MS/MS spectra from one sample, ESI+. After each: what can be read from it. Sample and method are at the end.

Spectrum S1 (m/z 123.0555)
strong (>30%): 80.050 [C5H6N+] 96.045 [C5H6NO+] 123.055 [C6H7N2O+ (precursor)]
weak (<5%): 78.032 103.018
Identity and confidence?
[M+H]+ of C6H6N2O, probably Nicotinamide, NC(=O)c1cccnc1. RT = 1.8 min.
Ranked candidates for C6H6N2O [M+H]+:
Nicotinamide, NC(=O)c1cccnc1, p=0.89
none of these, p=0.11

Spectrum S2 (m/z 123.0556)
strong (>30%): 80.050 [C5H6N+] 123.055 [C6H7N2O+ (precursor)]
medium (5-30%): 78.033 [C5H4N+] 96.045 [C5H6NO+] 99.001
weak (<5%): 121.076
Annotation?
[M+H]+ of C6H6N2O, probably Nicotinamide, NC(=O)c1cccnc1. RT = 1.9 min.
Ranked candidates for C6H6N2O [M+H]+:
Nicotinamide, NC(=O)c1cccnc1, p=0.89
none of these, p=0.11

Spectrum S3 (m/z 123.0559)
strong (>30%): 80.049 [C5H6N+] 123.056 [C6H7N2O+ (precursor)]
medium (5-30%): 96.043
weak (<5%): 91.954 95.087 106.032 108.055
What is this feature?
[M+H]+ of C6H6N2O, probably Nicotinamide, NC(=O)c1cccnc1. This scan alone may not settle the call. RT = 2.0 min.
Ranked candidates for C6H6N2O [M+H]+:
Nicotinamide, NC(=O)c1cccnc1, p=0.82
none of these, p=0.18

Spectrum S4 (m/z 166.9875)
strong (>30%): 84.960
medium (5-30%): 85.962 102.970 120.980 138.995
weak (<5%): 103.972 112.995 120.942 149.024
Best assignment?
Reads as inorganic or metal-containing ion. RT = 2.0 min

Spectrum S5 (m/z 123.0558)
strong (>30%): 80.050 [C5H6N+] 123.055 [C6H7N2O+ (precursor)]
medium (5-30%): 78.033 [C5H4N+] 81.052 96.046
weak (<5%): 79.975
What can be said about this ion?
[M+H]+ of C6H6N2O, probably Nicotinamide, NC(=O)c1cccnc1. RT = 1.8 min.
Ranked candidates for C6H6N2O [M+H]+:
Nicotinamide, NC(=O)c1cccnc1, p=0.89
none of these, p=0.11

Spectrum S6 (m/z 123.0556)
strong (>30%): 80.050 [C5H6N+] 123.055 [C6H7N2O+ (precursor)]
medium (5-30%): 78.032 81.052 96.045 [C5H6NO+] 106.029 [C6H4NO+]
weak (<5%): 105.043 108.065
Identity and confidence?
[M+H]+ of C6H6N2O, probably Nicotinamide, NC(=O)c1cccnc1. Likely class: Pyridines and derivatives. RT = 1.8 min.
Ranked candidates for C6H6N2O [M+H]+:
Nicotinamide, NC(=O)c1cccnc1, p=0.90
none of these, p=0.10

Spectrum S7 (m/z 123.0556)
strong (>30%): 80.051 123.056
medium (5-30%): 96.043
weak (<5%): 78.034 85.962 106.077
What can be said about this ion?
Ion formula C6H7N2O+; adduct and structure open. This scan alone may not settle the call. RT = 1.9 min

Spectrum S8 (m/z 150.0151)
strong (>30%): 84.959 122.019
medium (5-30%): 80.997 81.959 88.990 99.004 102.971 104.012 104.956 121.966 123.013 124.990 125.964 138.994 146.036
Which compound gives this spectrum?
Reads as inorganic or metal-containing ion. This scan alone may not settle the call. RT = 1.8 min

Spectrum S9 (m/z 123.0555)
strong (>30%): 80.050 [C5H6N+] 96.045 [C5H6NO+] 123.056 [C6H7N2O+ (precursor)]
weak (<5%): 78.036 79.038 81.050 105.045 [C6H5N2+] 106.031 118.988
Identity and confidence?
[M+H]+ of C6H6N2O, probably Nicotinamide, NC(=O)c1cccnc1. RT = 1.9 min.
Ranked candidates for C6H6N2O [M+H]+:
Nicotinamide, NC(=O)c1cccnc1, p=0.90
none of these, p=0.10

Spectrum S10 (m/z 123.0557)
strong (>30%): 80.049 [C5H6N+] 123.056 [C6H7N2O+ (precursor)]
medium (5-30%): 78.037 96.043 106.028 [C6H4NO+]
weak (<5%): 79.038 97.081
What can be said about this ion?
[M+H]+ of C6H6N2O, probably Nicotinamide, NC(=O)c1cccnc1. Likely class: Pyridines and derivatives. RT = 2.0 min.
Ranked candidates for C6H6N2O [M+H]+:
Nicotinamide, NC(=O)c1cccnc1, p=0.90
none of these, p=0.10

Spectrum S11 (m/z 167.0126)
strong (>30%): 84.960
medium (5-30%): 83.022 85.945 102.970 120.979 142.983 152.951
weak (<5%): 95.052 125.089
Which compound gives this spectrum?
Reads as inorganic or metal-containing ion. RT = 2.0 min

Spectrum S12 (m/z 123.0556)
strong (>30%): 80.050 [C5H6N+] 123.056 [C6H7N2O+ (precursor)]
medium (5-30%): 78.032 96.044 [C5H6NO+] 106.030 [C6H4NO+]
What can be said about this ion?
[M+H]+ of C6H6N2O, probably Nicotinamide, NC(=O)c1cccnc1. RT = 1.9 min.
Ranked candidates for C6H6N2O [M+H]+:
Nicotinamide, NC(=O)c1cccnc1, p=0.90
none of these, p=0.10

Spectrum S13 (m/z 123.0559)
strong (>30%): 80.049 [C5H6N+] 123.055 [C6H7N2O+ (precursor)]
medium (5-30%): 96.047
weak (<5%): 78.035 85.962 97.008
Which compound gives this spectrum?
[M+H]+ of C6H6N2O, probably Nicotinamide, NC(=O)c1cccnc1. This scan alone may not settle the call. RT = 2.0 min.
Ranked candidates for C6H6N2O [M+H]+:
Nicotinamide, NC(=O)c1cccnc1, p=0.84
none of these, p=0.16

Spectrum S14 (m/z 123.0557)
strong (>30%): 123.056 [C6H7N2O+ (precursor)]
medium (5-30%): 80.050 [C5H6N+] 96.043
weak (<5%): 79.041 [C5H5N+•] 80.107 81.056 83.059 95.048 99.002 106.051
What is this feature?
[M+H]+ of C6H6N2O, probably Nicotinamide, NC(=O)c1cccnc1. This scan alone may not settle the call. RT = 2.0 min.
Ranked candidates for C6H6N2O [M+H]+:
Nicotinamide, NC(=O)c1cccnc1, p=0.86
none of these, p=0.14

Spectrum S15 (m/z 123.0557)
strong (>30%): 80.049 [C5H6N+] 96.044 [C5H6NO+] 123.056 [C6H7N2O+ (precursor)]
medium (5-30%): 78.038
weak (<5%): 115.019
What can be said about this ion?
[M+H]+ of C6H6N2O, probably Nicotinamide, NC(=O)c1cccnc1. RT = 2.0 min.
Ranked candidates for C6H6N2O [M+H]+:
Nicotinamide, NC(=O)c1cccnc1, p=0.89
none of these, p=0.11

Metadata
Acquired on: maXis
Sample: run type: blank
Project: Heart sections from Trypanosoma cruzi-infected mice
